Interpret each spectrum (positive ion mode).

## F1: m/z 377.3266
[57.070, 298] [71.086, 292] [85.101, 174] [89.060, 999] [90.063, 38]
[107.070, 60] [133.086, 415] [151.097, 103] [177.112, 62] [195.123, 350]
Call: Tentatively 2-[2-[2-(2-tridecoxyethoxy)ethoxy]ethoxy]ethanol, CCCCCCCCCCCCCOCCOCCOCCOCCO or a related isomer (C21H44O5, [M+H]+). Estimated probability 0.58. Elutes at 6.1 min.
Fragment ions: 195.123: C8H19O5+; 151.097: C6H15O4+; 107.070: C4H11O3+; 85.101: C6H13+; 71.086: C5H11+; 57.070: C4H9+
Chance of each structure for C21H44O5 [M+H]+: 2-[2-[2-(2-tridecoxyethoxy)ethoxy]ethoxy]ethanol, CCCCCCCCCCCCCOCCOCCOCCOCCO, p=0.58; not listed, p=0.42

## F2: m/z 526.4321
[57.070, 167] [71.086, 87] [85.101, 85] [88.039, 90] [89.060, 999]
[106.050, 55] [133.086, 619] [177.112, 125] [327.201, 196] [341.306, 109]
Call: Ion formula probably C27H60NO8+. Estimated probability 0.62. Elutes at 6.2 min.
Fragment ions: 327.201: C14H31O8+; 85.101: C6H13+; 71.086: C5H11+; 57.070: C4H9+
Chance of each structure for C27H56O8 [M+NH4]+: CCCCCCCCCCCCCOCCOCCOCCOCCOCCOCCOCCO, p=0.24; CC(C)CCCCCCCCCCOCCOCCOCCOCCOCCOCCOCCO, p=0.03; CCCCCCCCCCCC(C)OCCOCCOCCOCCOCCOCCOCCO (in silico), p=0.03; not listed, p=0.70

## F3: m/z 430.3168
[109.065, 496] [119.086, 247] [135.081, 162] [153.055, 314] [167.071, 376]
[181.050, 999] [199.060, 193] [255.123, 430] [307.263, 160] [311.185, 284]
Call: Likely formula C23H40O6 ([M+NH4]+, ion C23H44NO6+). A better scan would help confirm this. Estimated probability 0.86. Elutes at 6.4 min.
Fragment ions: 307.263: C20H35O2+; 199.060: C9H11O5+; 181.050: C9H9O4+; 167.071: C9H11O3+; 153.055: C8H9O3+; 135.081: C9H11O+; 119.086: C9H11+; 109.065: C7H9O+

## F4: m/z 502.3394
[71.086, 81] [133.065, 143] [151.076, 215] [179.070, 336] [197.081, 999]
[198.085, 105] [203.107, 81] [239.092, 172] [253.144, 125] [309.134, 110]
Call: Ion formula probably C26H48NO8+. Estimated probability 0.56. Elutes at 6.3 min.
Fragment ions: 253.144: C14H21O4+; 239.092: C12H15O5+; 203.107: C13H15O2+; 197.081: C10H13O4+; 179.070: C10H11O3+; 151.076: C9H11O2+; 133.065: C9H9O+; 71.086: C5H11+

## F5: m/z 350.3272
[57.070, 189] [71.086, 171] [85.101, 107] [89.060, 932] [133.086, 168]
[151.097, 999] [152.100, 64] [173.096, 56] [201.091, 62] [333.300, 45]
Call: Tentatively 2-[2-(2-tridecoxyethoxy)ethoxy]ethanol, CCCCCCCCCCCCCOCCOCCOCCO or a related isomer (C19H40O4, [M+NH4]+). Class: Organooxygen compounds. Estimated probability 0.58. Elutes at 6.2 min.
Fragment ions: 333.300: C19H41O4+ (NH3 lost); 151.097: C6H15O4+; 85.101: C6H13+; 71.086: C5H11+; 57.070: C4H9+
Chance of each structure for C19H40O4 [M+NH4]+: 2-[2-(2-tridecoxyethoxy)ethoxy]ethanol, CCCCCCCCCCCCCOCCOCCOCCO, p=0.58; 2-[2-[2-(11-methyldodecoxy)ethoxy]ethoxy]ethanol, CC(C)CCCCCCCCCCOCCOCCOCCO, p=0.07; not listed, p=0.35

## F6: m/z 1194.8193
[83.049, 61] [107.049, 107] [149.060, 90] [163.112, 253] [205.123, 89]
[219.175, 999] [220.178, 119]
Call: Tentatively Antioxidant 1010, CC(C)(C)c1cc(CCC(=O)OCC(COC(=O)CCc2cc(C(C)(C)C)c(O)c(C(C)(C)C)c2)(COC(=O)CCc2cc(C(C)(C)C)c(O)c(C(C)(C)C)c2)COC(=O)CCc2cc(C(C)(C)C)c(O)c(C(C)(C)C)c2)cc(C(C)(C)C)c1O (C73H108O12, [M+NH4]+). Estimated probability 0.56. Elutes at 6.6 min.
Fragment ions: 219.175: C15H23O+; 205.123: C13H17O2+; 163.112: C11H15O+; 149.060: C9H9O2+; 107.049: C7H7O+; 83.049: C5H7O+
Chance of each structure for C73H108O12 [M+NH4]+: Antioxidant 1010, CC(C)(C)c1cc(CCC(=O)OCC(COC(=O)CCc2cc(C(C)(C)C)c(O)c(C(C)(C)C)c2)(COC(=O)CCc2cc(C(C)(C)C)c(O)c(C(C)(C)C)c2)COC(=O)CCc2cc(C(C)(C)C)c(O)c(C(C)(C)C)c2)cc(C(C)(C)C)c1O, p=0.56; not listed, p=0.44

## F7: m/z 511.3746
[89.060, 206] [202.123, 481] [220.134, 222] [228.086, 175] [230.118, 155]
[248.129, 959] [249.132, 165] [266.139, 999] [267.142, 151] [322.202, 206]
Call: Ranked ion formulas (unconfirmed): C28H51N2O6+ (score 0.62, explains 88%). If C28H51N2O6+: peaks explained: 322.202 C18H28NO4+, 266.139 C14H20NO4+, 248.129 C14H18NO3+, 230.118 C14H16NO2+, 228.086 C10H14NO5+, 220.134 C13H18NO2+, 202.123 C13H16NO+. Elutes at 6.3 min.

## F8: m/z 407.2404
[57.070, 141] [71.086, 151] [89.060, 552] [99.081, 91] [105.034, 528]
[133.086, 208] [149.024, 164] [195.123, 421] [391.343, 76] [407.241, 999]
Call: By mass alone: 133.086 C6H13O3+, 99.081 C6H11O+, 89.060 C4H9O2+, 71.086 C5H11+. Commonly read as 133.086 (polyethylene glycol unit), 89.060 (polyethylene glycol unit), though other structures fit. Elutes at 6.1 min.

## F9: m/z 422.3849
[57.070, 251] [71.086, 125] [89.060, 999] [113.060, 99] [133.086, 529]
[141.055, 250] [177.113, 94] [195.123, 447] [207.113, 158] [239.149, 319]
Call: Likely formula C23H48O5 ([M+NH4]+, ion C23H52NO5+). A better scan would help confirm this. Estimated probability 0.86. Elutes at 6.1 min.
Fragment ions: 195.123: C8H19O5+; 113.060: C6H9O2+; 71.086: C5H11+; 57.070: C4H9+
Chance of each structure for C23H48O5 [M+NH4]+: 2-[2-[2-(2-pentadecoxyethoxy)ethoxy]ethoxy]ethanol, CCCCCCCCCCCCCCCOCCOCCOCCOCCO, p=0.39; not listed, p=0.61

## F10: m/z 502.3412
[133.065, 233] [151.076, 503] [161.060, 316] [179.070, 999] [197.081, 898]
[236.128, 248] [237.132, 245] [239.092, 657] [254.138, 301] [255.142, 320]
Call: By mass alone: 151.076 C9H11O2+. Elutes at 6.7 min.

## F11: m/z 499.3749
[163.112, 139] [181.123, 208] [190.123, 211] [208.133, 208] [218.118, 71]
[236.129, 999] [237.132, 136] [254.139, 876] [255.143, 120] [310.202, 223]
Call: Ion formula probably C27H51N2O6+. Estimated probability 0.61. Elutes at 6.4 min.
Fragment ions: 310.202: C17H28NO4+; 254.139: C13H20NO4+; 236.129: C13H18NO3+; 218.118: C13H16NO2+; 208.133: C12H18NO2+; 190.123: C12H16NO+; 181.123: C11H17O2+; 163.112: C11H15O+

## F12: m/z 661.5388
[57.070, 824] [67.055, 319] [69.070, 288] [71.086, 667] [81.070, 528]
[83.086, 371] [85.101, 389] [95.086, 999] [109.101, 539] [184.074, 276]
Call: Likely formula C39H74O6 ([M+Na]+, ion C39H74NaO6+). Class: Glycerolipids. Estimated probability 0.95. Elutes at 6.3 min.
Fragment ions: 184.074: C9H12O4+•; 109.101: C8H13+; 95.086: C7H11+; 85.101: C6H13+; 83.086: C6H11+; 81.070: C6H9+; 71.086: C5H11+; 69.070: C5H9+; 67.055: C5H7+; 57.070: C4H9+

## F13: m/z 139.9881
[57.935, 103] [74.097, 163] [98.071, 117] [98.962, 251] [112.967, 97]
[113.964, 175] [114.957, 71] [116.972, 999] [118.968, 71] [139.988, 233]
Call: Reads as inorganic or metal-containing ion. Estimated probability 0.80. Elutes at 6.6 min.

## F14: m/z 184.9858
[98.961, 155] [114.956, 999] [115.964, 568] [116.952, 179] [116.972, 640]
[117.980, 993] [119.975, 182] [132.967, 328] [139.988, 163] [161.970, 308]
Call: Reads as inorganic or metal-containing ion. Estimated probability 0.80. Elutes at 6.7 min.

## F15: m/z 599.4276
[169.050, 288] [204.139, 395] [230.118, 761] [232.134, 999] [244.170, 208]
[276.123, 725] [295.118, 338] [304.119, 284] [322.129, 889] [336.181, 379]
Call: By mass alone: 169.050 C8H9O4+. Elutes at 6.4 min.

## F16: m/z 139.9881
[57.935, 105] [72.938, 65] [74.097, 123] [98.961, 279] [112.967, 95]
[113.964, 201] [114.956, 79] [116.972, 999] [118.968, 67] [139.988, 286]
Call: Reads as inorganic or metal-containing ion. Estimated probability 0.80. Elutes at 6.2 min.

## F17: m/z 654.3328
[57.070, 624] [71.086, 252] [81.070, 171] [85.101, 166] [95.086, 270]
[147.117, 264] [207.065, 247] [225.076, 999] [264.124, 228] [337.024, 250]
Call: Ion formula probably C33H54NO8P2+. A better scan would help confirm this. Estimated probability 0.75. Elutes at 6.3 min.
Fragment ions: 337.024: C11H15O8P2+; 264.124: C14H18NO4+; 225.076: C11H13O5+; 207.065: C11H11O4+; 147.117: C11H15+; 95.086: C7H11+; 85.101: C6H13+; 81.070: C6H9+; 71.086: C5H11+; 57.070: C4H9+

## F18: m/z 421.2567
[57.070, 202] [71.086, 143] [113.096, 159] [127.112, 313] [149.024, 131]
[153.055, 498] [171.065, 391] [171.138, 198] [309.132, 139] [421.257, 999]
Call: Ion formula probably C22H38NaO6+. This ion alone may not settle the call. Estimated probability 0.90. Elutes at 6.3 min.
Fragment ions: 421.257: C22H38NaO6+ (precursor); 309.132: C14H22NaO6+; 171.138: C10H19O2+; 171.065: C8H11O4+; 153.055: C8H9O3+; 149.024: C8H5O3+; 127.112: C8H15O+; 113.096: C7H13O+; 71.086: C5H11+; 57.070: C4H9+

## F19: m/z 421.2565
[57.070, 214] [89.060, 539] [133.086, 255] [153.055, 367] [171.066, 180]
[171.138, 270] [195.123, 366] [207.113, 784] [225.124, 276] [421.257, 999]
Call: Ion formula C22H38NaO6+; adduct and structure open. This ion alone may not settle the call. Estimated probability 0.91. Elutes at 6.2 min.
Fragment ions: 421.257: C22H38NaO6+ (precursor); 195.123: C8H19O5+; 171.138: C10H19O2+; 171.066: C8H11O4+; 153.055: C8H9O3+; 57.070: C4H9+

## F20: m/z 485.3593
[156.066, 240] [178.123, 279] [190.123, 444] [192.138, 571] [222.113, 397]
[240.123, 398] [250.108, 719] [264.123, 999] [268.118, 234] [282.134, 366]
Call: Ranked ion formulas (unconfirmed): C26H49N2O6+ (score 0.55, explains 82%). If C26H49N2O6+: fragments: 264.123 C14H18NO4+, 250.108 C13H16NO4+, 240.123 C12H18NO4+, 222.113 C12H16NO3+, 192.138 C12H18NO+, 190.123 C12H16NO+, 178.123 C11H16NO+, 156.066 C7H10NO3+. Elutes at 6.3 min.

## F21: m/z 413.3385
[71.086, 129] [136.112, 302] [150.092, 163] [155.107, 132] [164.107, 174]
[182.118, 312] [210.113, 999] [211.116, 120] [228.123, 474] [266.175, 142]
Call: Ion formula probably C23H45N2O4+. Estimated probability 0.78. Elutes at 6.5 min.
Fragment ions: 228.123: C11H18NO4+; 210.113: C11H16NO3+; 182.118: C10H16NO2+; 164.107: C10H14NO+; 155.107: C9H15O2+; 150.092: C9H12NO+; 136.112: C9H14N+; 71.086: C5H11+

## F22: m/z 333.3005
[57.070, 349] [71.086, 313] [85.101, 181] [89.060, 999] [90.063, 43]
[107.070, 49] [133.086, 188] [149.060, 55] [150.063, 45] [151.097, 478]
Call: Tentatively 2-[2-(2-tridecoxyethoxy)ethoxy]ethanol, CCCCCCCCCCCCCOCCOCCOCCO or a related isomer (C19H40O4, [M+H]+). Estimated probability 0.65. Elutes at 6.1 min.
Fragment ions: 151.097: C6H15O4+; 107.070: C4H11O3+; 85.101: C6H13+; 71.086: C5H11+; 57.070: C4H9+
Chance of each structure for C19H40O4 [M+H]+: 2-[2-(2-tridecoxyethoxy)ethoxy]ethanol, CCCCCCCCCCCCCOCCOCCOCCO, p=0.65; 2-[2-[2-(11-methyldodecoxy)ethoxy]ethoxy]ethanol, CC(C)CCCCCCCCCCOCCOCCOCCO, p=0.04; not listed, p=0.31

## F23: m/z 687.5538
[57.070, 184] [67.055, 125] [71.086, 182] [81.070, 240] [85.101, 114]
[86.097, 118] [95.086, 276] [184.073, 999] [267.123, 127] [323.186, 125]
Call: By mass alone: 95.086 C7H11+, 86.097 C5H12N+, 85.101 C6H13+, 81.070 C6H9+, 71.086 C5H11+, 67.055 C5H7+, 57.070 C4H9+. Elutes at 6.4 min.

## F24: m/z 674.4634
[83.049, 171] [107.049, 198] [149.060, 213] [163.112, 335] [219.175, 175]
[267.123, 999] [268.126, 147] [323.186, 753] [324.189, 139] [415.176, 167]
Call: Likely CC(C)(C)c1cc(CCC(=O)OCC(CO)(CO)COC(=O)CCc2cc(C(C)(C)C)c(O)c(C(C)(C)C)c2)cc(C(C)(C)C)c1O (C39H60O8, [M+NH4]+). Estimated probability 0.75. Elutes at 6.1 min.
Fragment ions: 323.186: C18H27O5+; 267.123: C14H19O5+; 219.175: C15H23O+ (piece *Cc1cc(C(C)(C)C)c(O)c(C(C)(C)C)c1); 163.112: C11H15O+; 149.060: C9H9O2+; 107.049: C7H7O+ hydroxybenzyl; 83.049: C5H7O+
Chance of each structure for C39H60O8 [M+NH4]+: CC(C)(C)c1cc(CCC(=O)OCC(CO)(CO)COC(=O)CCc2cc(C(C)(C)C)c(O)c(C(C)(C)C)c2)cc(C(C)(C)C)c1O, p=0.75; not listed, p=0.25

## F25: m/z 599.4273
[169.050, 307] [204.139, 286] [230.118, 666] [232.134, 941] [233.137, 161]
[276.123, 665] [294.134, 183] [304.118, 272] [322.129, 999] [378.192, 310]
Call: By mass alone: 169.050 C8H9O4+. Elutes at 6.5 min.

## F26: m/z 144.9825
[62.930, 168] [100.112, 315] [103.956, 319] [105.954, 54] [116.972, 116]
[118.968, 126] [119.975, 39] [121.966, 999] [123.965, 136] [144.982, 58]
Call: Reads as inorganic or metal-containing ion. Estimated probability 0.80. Elutes at 6.1 min.

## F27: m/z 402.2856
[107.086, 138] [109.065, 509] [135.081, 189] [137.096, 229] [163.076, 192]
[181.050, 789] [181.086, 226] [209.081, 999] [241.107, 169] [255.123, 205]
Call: Ion formula probably C21H40NO6+. A better scan would help confirm this. Estimated probability 0.86. Elutes at 6.2 min.
Fragment ions: 209.081: C11H13O4+; 181.086: C10H13O3+; 181.050: C9H9O4+; 163.076: C10H11O2+; 137.096: C9H13O+; 135.081: C9H11O+; 109.065: C7H9O+; 107.086: C8H11+

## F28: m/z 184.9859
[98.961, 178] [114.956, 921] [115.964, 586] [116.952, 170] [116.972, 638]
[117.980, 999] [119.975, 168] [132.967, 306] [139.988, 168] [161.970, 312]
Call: Reads as inorganic or metal-containing ion. Estimated probability 0.80. Elutes at 6.2 min.

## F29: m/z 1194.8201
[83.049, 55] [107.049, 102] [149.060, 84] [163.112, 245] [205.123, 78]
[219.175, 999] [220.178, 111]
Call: Tentatively Antioxidant 1010, CC(C)(C)c1cc(CCC(=O)OCC(COC(=O)CCc2cc(C(C)(C)C)c(O)c(C(C)(C)C)c2)(COC(=O)CCc2cc(C(C)(C)C)c(O)c(C(C)(C)C)c2)COC(=O)CCc2cc(C(C)(C)C)c(O)c(C(C)(C)C)c2)cc(C(C)(C)C)c1O (C73H108O12, [M+NH4]+). Estimated probability 0.56. Elutes at 6.2 min.
Fragment ions: 219.175: C15H23O+; 205.123: C13H17O2+; 163.112: C11H15O+; 149.060: C9H9O2+; 107.049: C7H7O+; 83.049: C5H7O+
Chance of each structure for C73H108O12 [M+NH4]+: Antioxidant 1010, CC(C)(C)c1cc(CCC(=O)OCC(COC(=O)CCc2cc(C(C)(C)C)c(O)c(C(C)(C)C)c2)(COC(=O)CCc2cc(C(C)(C)C)c(O)c(C(C)(C)C)c2)COC(=O)CCc2cc(C(C)(C)C)c(O)c(C(C)(C)C)c2)cc(C(C)(C)C)c1O, p=0.56; not listed, p=0.44

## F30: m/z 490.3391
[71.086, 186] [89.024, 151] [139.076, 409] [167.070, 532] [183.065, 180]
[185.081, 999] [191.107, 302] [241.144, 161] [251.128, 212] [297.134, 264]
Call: Likely formula C25H44O8 ([M+NH4]+, ion C25H48NO8+). Estimated probability 0.76. Elutes at 6.4 min.
Fragment ions: 251.128: C14H19O4+; 241.144: C13H21O4+; 191.107: C12H15O2+; 185.081: C9H13O4+; 183.065: C9H11O4+; 167.070: C9H11O3+; 139.076: C8H11O2+; 89.024: C3H5O3+; 71.086: C5H11+

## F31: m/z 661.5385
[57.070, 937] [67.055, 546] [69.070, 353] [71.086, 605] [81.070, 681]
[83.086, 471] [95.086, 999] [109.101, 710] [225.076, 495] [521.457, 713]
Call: Likely formula C39H74O6 ([M+Na]+, ion C39H74NaO6+). Class: Glycerolipids. Estimated probability 0.94. Elutes at 6.6 min.
Fragment ions: 521.457: C33H61O4+; 109.101: C8H13+; 95.086: C7H11+; 83.086: C6H11+; 81.070: C6H9+; 71.086: C5H11+; 69.070: C5H9+; 67.055: C5H7+; 57.070: C4H9+

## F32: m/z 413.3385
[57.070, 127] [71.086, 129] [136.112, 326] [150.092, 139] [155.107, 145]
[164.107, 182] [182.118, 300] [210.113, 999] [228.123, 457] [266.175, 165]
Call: Ion formula probably C23H45N2O4+. Estimated probability 0.78. Elutes at 6.3 min.
Fragment ions: 228.123: C11H18NO4+; 210.113: C11H16NO3+; 182.118: C10H16NO2+; 164.107: C10H14NO+; 155.107: C9H15O2+; 150.092: C9H12NO+; 136.112: C9H14N+; 71.086: C5H11+; 57.070: C4H9+

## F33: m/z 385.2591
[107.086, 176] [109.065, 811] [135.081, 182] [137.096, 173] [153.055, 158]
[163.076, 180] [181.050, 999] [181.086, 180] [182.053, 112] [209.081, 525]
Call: Likely formula C21H36O6 ([M+H]+, ion C21H37O6+). Estimated probability 0.78. Elutes at 6.2 min.
Fragment ions: 209.081: C11H13O4+; 181.086: C10H13O3+; 181.050: C9H9O4+; 163.076: C10H11O2+; 153.055: C8H9O3+; 137.096: C9H13O+; 135.081: C9H11O+; 109.065: C7H9O+; 107.086: C8H11+
Chance of each structure for C21H36O6 [M+H]+: tributyl cyclohexane-1,2,3-tricarboxylate, CCCCOC(=O)C1CCCC(C(=O)OCCCC)C1C(=O)OCCCC, p=0.05; tributyl cyclohexane-1,2,4-tricarboxylate, CCCCOC(=O)C1CCC(C(=O)OCCCC)C(C(=O)OCCCC)C1, p=0.04; tributyl cyclohexane-1,3,5-tricarboxylate, CCCCOC(=O)C1CC(C(=O)OCCCC)CC(C(=O)OCCCC)C1, p=0.03; not listed, p=0.88

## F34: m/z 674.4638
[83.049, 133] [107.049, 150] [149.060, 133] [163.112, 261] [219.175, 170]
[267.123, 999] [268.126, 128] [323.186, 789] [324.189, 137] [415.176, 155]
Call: Likely CC(C)(C)c1cc(CCC(=O)OCC(CO)(CO)COC(=O)CCc2cc(C(C)(C)C)c(O)c(C(C)(C)C)c2)cc(C(C)(C)C)c1O (C39H60O8, [M+NH4]+). Estimated probability 0.76. Elutes at 6.3 min.
Fragment ions: 323.186: C18H27O5+; 267.123: C14H19O5+; 219.175: C15H23O+ (piece *Cc1cc(C(C)(C)C)c(O)c(C(C)(C)C)c1); 163.112: C11H15O+; 149.060: C9H9O2+; 107.049: C7H7O+ hydroxybenzyl; 83.049: C5H7O+
Chance of each structure for C39H60O8 [M+NH4]+: CC(C)(C)c1cc(CCC(=O)OCC(CO)(CO)COC(=O)CCc2cc(C(C)(C)C)c(O)c(C(C)(C)C)c2)cc(C(C)(C)C)c1O, p=0.76; not listed, p=0.24

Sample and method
Sample origin: Mus musculus
Acquired on: Q Exactive
Run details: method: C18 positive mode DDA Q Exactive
Data set: Maternal Infant Mouse Antibiotics
